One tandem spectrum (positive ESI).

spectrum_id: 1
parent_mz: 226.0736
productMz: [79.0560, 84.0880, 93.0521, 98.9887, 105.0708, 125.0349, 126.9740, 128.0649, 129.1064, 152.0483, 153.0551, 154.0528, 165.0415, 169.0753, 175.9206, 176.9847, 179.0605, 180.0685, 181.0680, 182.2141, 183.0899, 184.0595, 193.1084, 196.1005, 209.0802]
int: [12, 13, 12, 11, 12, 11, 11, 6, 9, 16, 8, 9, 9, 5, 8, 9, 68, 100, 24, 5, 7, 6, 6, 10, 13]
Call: Losses from the precursor: CH2O2 to 180.0685. Low-mass fragments fit 105.0708 C8H9+. Retention 343 s.

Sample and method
Organism: Pseudomonas aeruginosa
Instrument: maXis
Strain: PACF08
Treatment: no bicarbonate (control)
Title: Bicarbonate and Pseudomonas 3D
